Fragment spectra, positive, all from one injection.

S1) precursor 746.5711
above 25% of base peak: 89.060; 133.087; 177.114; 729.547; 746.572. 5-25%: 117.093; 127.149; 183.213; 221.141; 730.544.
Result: Ion C37H80NO13+, likely [M+NH4]+ of C37H76O13; structure open. This scan alone may not settle the call. RT = 7.3 min.
Peaks:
  m/z 746.572 C37H80NO13+ precursor
  m/z 183.213 C13H27+
  m/z 177.114 C8H17O4+
  m/z 133.087 C6H13O3+
  m/z 127.149 C9H19+
  m/z 117.093 C6H13O2+
  m/z 89.060 C4H9O2+
Structure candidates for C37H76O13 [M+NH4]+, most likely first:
  0.32 CCCCCCCCCCCCCOCCOCCOCCOCCOCCOCCOCCOCCOCCOCCOCCOCCO
  0.68 none of these

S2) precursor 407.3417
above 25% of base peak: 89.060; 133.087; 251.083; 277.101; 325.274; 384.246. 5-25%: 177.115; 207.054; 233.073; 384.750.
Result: Low-mass fragments fit 89.060 C4H9O2+. No formula scored well. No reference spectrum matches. RT = 7.4 min

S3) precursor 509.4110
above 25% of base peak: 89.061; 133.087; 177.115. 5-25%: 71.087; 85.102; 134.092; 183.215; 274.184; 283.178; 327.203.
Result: Ion C27H57O8+, likely [M+H]+ of C27H56O8; structure open. This scan alone may not settle the call. RT = 7.4 min.
Peaks:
  m/z 327.203 C14H31O8+
  m/z 283.178 C12H27O7+
  m/z 85.102 C6H13+
  m/z 71.087 C5H11+
Structure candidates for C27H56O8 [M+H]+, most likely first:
  0.09 CCCCCCCCCCCCCOCCOCCOCCOCCOCCOCCOCCO
  0.07 CC(C)CCCCCCCCCCOCCOCCOCCOCCOCCOCCOCCO
  0.84 none of these

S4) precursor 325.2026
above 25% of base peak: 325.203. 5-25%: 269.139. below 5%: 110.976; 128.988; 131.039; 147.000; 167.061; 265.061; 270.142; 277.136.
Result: Mass differences fit C4H8 to 269.139. No formula scored well. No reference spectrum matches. RT = 7.4 min

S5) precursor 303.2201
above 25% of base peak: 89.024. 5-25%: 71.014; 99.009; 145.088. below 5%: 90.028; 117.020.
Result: Ion C16H31O5+, likely [M+H]+ of C16H30O5; structure open. This scan alone may not settle the call. RT = 7.4 min.
Peaks:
  m/z 145.088 C7H13O3+
  m/z 99.009 C4H3O3+
  m/z 89.024 C3H5O3+
  m/z 71.014 C3H3O2+
Structure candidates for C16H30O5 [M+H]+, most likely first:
  0.42 dibutyl 2-butoxybutanedioate, CCCCOC(=O)CC(OCCCC)C(=O)OCCCC
  0.07 bis(2-methylpropyl) 2-(2-methylpropoxy)butanedioate, CC(C)COC(=O)CC(OCC(C)C)C(=O)OCC(C)C
  0.51 none of these

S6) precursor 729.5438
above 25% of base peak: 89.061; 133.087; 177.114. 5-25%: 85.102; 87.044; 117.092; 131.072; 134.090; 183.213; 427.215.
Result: Ion formula probably C37H77O13+. Another ion of the same compound would help confirm this. RT = 7.4 min.
Peaks:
  m/z 183.213 C13H27+
  m/z 177.114 C8H17O4+
  m/z 133.087 C6H13O3+
  m/z 131.072 C6H11O3+
  m/z 117.092 C6H13O2+
  m/z 89.061 C4H9O2+
  m/z 87.044 C4H7O2+
  m/z 85.102 C6H13+

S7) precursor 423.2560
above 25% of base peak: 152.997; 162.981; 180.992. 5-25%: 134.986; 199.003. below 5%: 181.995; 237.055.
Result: Composition C20H40O7P+; not identified further. This scan alone may not settle the call. Much of the strong signal is not assigned to this ion. RT = 7.5 min

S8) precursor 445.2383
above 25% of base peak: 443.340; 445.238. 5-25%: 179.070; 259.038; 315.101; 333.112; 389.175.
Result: Ion formula probably C20H39NaO7P+. This scan alone may not settle the call. Much of the strong signal is not assigned to this ion. RT = 7.5 min

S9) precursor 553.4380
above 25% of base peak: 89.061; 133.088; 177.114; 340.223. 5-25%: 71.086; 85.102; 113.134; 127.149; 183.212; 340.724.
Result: Ion formula probably C29H61O9+. This scan alone may not settle the call. RT = 7.5 min.
Peaks:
  m/z 183.212 C13H27+
  m/z 177.114 C8H17O4+
  m/z 133.088 C6H13O3+
  m/z 127.149 C9H19+
  m/z 113.134 C8H17+
  m/z 89.061 C4H9O2+
  m/z 85.102 C6H13+
  m/z 71.086 C5H11+
Structure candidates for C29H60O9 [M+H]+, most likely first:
  0.15 CCCCCCCCCCCCCOCCOCCOCCOCCOCCOCCOCCOCCO
  0.85 none of these

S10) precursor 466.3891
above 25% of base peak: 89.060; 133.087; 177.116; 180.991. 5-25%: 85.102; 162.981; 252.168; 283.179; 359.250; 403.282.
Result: Low-mass fragments fit 89.060 C4H9O2+, 85.102 C6H13+. No formula scored well. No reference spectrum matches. RT = 7.5 min

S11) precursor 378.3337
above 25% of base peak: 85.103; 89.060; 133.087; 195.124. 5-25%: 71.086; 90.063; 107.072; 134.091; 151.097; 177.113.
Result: Low-mass fragments fit 89.060 C4H9O2+, 85.103 C6H13+, 71.086 C5H11+. No formula scored well. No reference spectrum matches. RT = 7.6 min

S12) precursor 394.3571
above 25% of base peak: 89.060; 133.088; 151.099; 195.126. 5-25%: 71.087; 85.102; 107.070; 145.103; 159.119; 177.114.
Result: Tentatively 2-[2-[2-(2-tridecoxyethoxy)ethoxy]ethoxy]ethanol, CCCCCCCCCCCCCOCCOCCOCCOCCO or a related isomer (C21H44O5, [M+NH4]+). Class: Organooxygen compounds. This scan alone may not settle the call. RT = 7.6 min.
Peaks:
  m/z 159.119 C12H15+
  m/z 107.070 C4H11O3+
  m/z 85.102 C6H13+
  m/z 71.087 C5H11+
Structure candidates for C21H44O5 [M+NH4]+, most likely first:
  0.54 2-[2-[2-(2-tridecoxyethoxy)ethoxy]ethoxy]ethanol, CCCCCCCCCCCCCOCCOCCOCCOCCO
  0.46 none of these

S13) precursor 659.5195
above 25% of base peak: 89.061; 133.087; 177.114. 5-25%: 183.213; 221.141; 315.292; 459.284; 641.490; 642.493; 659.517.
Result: Low-mass fragments fit 89.061 C4H9O2+. No formula scored well. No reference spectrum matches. RT = 7.6 min

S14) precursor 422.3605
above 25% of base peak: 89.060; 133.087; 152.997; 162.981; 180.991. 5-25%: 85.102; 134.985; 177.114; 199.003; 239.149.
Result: Low-mass fragments fit 89.060 C4H9O2+, 85.102 C6H13+. No formula scored well. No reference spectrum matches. RT = 7.6 min

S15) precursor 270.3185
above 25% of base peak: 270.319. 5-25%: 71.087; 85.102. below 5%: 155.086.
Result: Composition C18H40N+; not identified further. This scan alone may not settle the call. RT = 7.8 min.
Peaks:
  m/z 270.319 C18H40N+ precursor
  m/z 85.102 C6H13+
  m/z 71.087 C5H11+

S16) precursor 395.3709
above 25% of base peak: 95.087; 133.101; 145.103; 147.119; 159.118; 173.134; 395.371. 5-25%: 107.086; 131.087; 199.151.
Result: Ion C29H47+, likely [M+H-2H2O]+ of C29H50O2; structure open. Class: Steroids and steroid derivatives. RT = 7.8 min.
Peaks:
  m/z 395.371 C29H47+ precursor
  m/z 199.151 C15H19+
  m/z 173.134 C13H17+
  m/z 159.118 C12H15+
  m/z 147.119 C11H15+
  m/z 145.103 C11H13+
  m/z 133.101 C10H13+
  m/z 131.087 C10H11+
  m/z 107.086 C8H11+
  m/z 95.087 C7H11+

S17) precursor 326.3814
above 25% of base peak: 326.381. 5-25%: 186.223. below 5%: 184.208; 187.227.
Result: Tentatively Didecyl-dimethylammonium, CCCCCCCCCC[N+](C)(C)CCCCCCCCCC or a related isomer (C22H48N, [M]+). This scan alone may not settle the call. RT = 7.9 min.
Peaks:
  m/z 326.381 C22H48N+ precursor
  m/z 186.223 C12H28N+
  m/z 184.208 C12H26N+
Structure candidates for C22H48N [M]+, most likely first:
  0.66 Didecyl-dimethylammonium, CCCCCCCCCC[N+](C)(C)CCCCCCCCCC
  0.34 none of these

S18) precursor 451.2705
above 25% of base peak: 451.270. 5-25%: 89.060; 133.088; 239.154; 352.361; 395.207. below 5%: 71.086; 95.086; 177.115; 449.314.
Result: Ion C23H40NaO7+, likely [M+Na]+ of C23H40O7; structure open. Another ion of the same compound would help confirm this. RT = 7.9 min.
Peaks:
  m/z 451.270 C23H40NaO7+ precursor
  m/z 395.207 C19H32NaO7+ loss of C4H8
  m/z 133.088 C6H13O3+
  m/z 95.086 C7H11+
  m/z 89.060 C4H9O2+
  m/z 71.086 C5H11+

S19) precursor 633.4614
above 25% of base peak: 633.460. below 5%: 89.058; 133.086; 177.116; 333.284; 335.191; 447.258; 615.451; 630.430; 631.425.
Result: Ion formula probably C32H66NaO10+. Another ion of the same compound would help confirm this. RT = 7.9 min

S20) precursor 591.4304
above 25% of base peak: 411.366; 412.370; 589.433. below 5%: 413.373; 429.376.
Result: Ion C35H59O7+, likely [M+H]+ of C35H58O7; structure open. This scan alone may not settle the call. RT = 8.0 min.
Peaks:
  m/z 411.366 C29H47O+
Structure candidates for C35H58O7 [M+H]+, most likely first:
  0.38 CCC(CCC(C)C1CCC2C3C(=O)C=C4CC(OC5OC(CO)C(O)C(O)C5O)CCC4(C)C3CCC12C)C(C)C
  0.62 none of these

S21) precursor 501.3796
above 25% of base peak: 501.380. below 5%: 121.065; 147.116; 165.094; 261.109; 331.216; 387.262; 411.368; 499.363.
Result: Ion formula probably C26H54NaO7+. Another ion of the same compound would help confirm this. RT = 8.0 min

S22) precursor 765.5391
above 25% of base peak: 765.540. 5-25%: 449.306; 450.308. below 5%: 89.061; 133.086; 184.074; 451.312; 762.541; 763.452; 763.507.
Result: Ion formula probably C42H79NaO8P+. Another ion of the same compound would help confirm this. RT = 8.0 min

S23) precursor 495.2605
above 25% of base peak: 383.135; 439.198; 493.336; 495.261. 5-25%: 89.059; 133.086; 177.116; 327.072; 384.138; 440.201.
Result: Mass differences fit C4H8 to 439.198. Low-mass fragments fit 89.059 C4H9O2+. No formula scored well. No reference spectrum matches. RT = 8.0 min

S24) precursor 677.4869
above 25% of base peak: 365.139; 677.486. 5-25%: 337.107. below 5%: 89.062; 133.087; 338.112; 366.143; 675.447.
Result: Ion formula probably C34H70NaO11+. Another ion of the same compound would help confirm this. RT = 8.0 min

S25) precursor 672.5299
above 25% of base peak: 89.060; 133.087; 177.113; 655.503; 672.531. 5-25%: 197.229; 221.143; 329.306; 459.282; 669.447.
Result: Ion C34H74NO11+, likely [M+NH4]+ of C34H70O11; structure open. This scan alone may not settle the call. RT = 8.0 min.
Peaks:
  m/z 672.531 C34H74NO11+ precursor
  m/z 655.503 C34H71O11+ loss of NH3
  m/z 459.282 C20H43O11+
  m/z 329.306 C20H41O3+
  m/z 177.113 C8H17O4+
  m/z 133.087 C6H13O3+
  m/z 89.060 C4H9O2+
Structure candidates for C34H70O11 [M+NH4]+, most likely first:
  0.40 CCCCCCCCCCCCCCOCCOCCOCCOCCOCCOCCOCCOCCOCCOCCO
  0.60 none of these

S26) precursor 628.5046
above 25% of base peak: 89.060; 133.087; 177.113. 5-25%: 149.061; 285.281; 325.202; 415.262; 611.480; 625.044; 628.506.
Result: Ion C32H70NO10+, likely [M+NH4]+ of C32H66O10; structure open. This scan alone may not settle the call. RT = 8.1 min.
Peaks:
  m/z 628.506 C32H70NO10+ precursor
  m/z 611.480 C32H67O10+ loss of NH3
  m/z 325.202 C18H29O5+
  m/z 285.281 C18H37O2+
  m/z 177.113 C8H17O4+
  m/z 149.061 C9H9O2+
  m/z 133.087 C6H13O3+
  m/z 89.060 C4H9O2+
Structure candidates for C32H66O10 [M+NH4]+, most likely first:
  0.35 CCCCCCCCCCCCCCOCCOCCOCCOCCOCCOCCOCCOCCOCCO
  0.04 CCCCCCCCOCCOCCOCCOCCOCCOCCOCCOCCOCCOCCCCCC
  0.04 CCCCCCCOCCOCCOCCOCCOCCOCCOCCOCCOCCOCCCCCCC
  0.57 none of these

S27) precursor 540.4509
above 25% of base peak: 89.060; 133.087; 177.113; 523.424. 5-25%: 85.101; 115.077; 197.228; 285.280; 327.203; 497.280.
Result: Ion formula probably C28H62NO8+. This scan alone may not settle the call. RT = 8.1 min.
Peaks:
  m/z 523.424 C28H59O8+ loss of NH3
  m/z 327.203 C14H31O8+
  m/z 285.280 C18H37O2+
  m/z 197.228 C14H29+
  m/z 115.077 C6H11O2+
  m/z 85.101 C6H13+
Structure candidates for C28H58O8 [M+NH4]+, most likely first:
  0.30 CCCCCCCCCCCCCCOCCOCCOCCOCCOCCOCCOCCO
  0.70 none of these

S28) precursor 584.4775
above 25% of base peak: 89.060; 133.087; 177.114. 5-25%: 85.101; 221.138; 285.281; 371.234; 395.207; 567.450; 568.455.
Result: Tentatively CCCCCCCCCCCCCCOCCOCCOCCOCCOCCOCCOCCOCCO or a related isomer (C30H62O9, [M+NH4]+). This scan alone may not settle the call. RT = 8.1 min.
Peaks:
  m/z 567.450 C30H63O9+ loss of NH3
  m/z 285.281 C18H37O2+
  m/z 221.138 C10H21O5+
  m/z 177.114 C8H17O4+
  m/z 133.087 C6H13O3+
  m/z 89.060 C4H9O2+
  m/z 85.101 C6H13+
Structure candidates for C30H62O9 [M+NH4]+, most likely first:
  0.53 CCCCCCCCCCCCCCOCCOCCOCCOCCOCCOCCOCCOCCO
  0.47 none of these

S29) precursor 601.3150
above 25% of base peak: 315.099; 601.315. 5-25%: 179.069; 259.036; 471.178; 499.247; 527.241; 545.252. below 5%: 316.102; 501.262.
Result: Ion C28H51NaO10P+, likely [M+Na]+ of C28H51O10P; structure open. This scan alone may not settle the call. RT = 8.2 min.
Peaks:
  m/z 601.315 C28H51NaO10P+ precursor
  m/z 545.252 C24H43NaO10P+ loss of C4H8
  m/z 527.241 C24H41NaO9P+ loss of C4H10O
  m/z 471.178 C20H33NaO9P+

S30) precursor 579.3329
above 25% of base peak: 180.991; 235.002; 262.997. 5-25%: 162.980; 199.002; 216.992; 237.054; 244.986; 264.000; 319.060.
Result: Ion formula probably C28H52O10P+. This scan alone may not settle the call. RT = 8.2 min

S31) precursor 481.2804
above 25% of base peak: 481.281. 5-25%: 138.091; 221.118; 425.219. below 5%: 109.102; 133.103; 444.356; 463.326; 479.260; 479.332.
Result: Ion formula probably C32H37N2O2+. This scan alone may not settle the call. RT = 8.2 min.
Peaks:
  m/z 481.281 C32H37N2O2+ precursor
  m/z 425.219 C28H29N2O2+ loss of C4H8
  m/z 138.091 C8H12NO+
  m/z 133.103 C10H13+
  m/z 109.102 C8H13+
Structure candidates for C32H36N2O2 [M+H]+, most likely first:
  0.06 4-[4-(4-butoxyanilino)phenyl]-N-(4-butoxyphenyl)aniline, CCCCOc1ccc(Nc2ccc(-c3ccc(Nc4ccc(OCCCC)cc4)cc3)cc2)cc1
  0.05 CCCCn1c2cc3c(=O)c4c(C)cc(C)cc4n(CCCC)c3cc2c(=O)c2c(C)cc(C)cc21
  0.03 2,5,9-tributyl-12H-quinolino[2,3-b]acridine-7,14-dione, CCCCc1ccc2[nH]c3cc4c(=O)c5cc(CCCC)ccc5n(CCCC)c4cc3c(=O)c2c1
  0.86 none of these

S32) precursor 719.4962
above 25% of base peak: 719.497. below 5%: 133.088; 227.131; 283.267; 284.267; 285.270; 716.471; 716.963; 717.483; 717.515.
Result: Composition C36H72NaO12+; not identified further. Another ion of the same compound would help confirm this. RT = 8.3 min

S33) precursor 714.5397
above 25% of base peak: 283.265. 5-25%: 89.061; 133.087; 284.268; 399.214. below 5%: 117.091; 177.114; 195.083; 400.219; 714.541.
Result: Likely CCCCCCCCCCCCCCCC(=O)OCCOCCOCCOCCOCCOCCOCCOCCOCCOCCO or a close isomer (C36H72O12, [M+NH4]+). RT = 8.3 min.
Peaks:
  m/z 714.541 C36H76NO12+ precursor
  m/z 283.265 C18H35O2+
  m/z 177.114 C8H17O4+
  m/z 133.087 C6H13O3+
  m/z 89.061 C4H9O2+
Structure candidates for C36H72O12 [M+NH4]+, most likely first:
  0.73 CCCCCCCCCCCCCCCC(=O)OCCOCCOCCOCCOCCOCCOCCOCCOCCOCCO
  0.27 none of these

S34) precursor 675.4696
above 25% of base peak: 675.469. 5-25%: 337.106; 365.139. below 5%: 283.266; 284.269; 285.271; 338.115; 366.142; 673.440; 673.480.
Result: Composition C34H68NaO11+; not identified further. Another ion of the same compound would help confirm this. RT = 8.3 min

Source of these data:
Organism or sample type: Homo sapiens
Instrument: maXis
Preparation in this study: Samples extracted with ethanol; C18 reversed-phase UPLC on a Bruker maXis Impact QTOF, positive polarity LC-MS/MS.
Clinical group: healthy late preterm infant
Method: C18 RP-UPLC maXis Impact positive mode
Material: feces
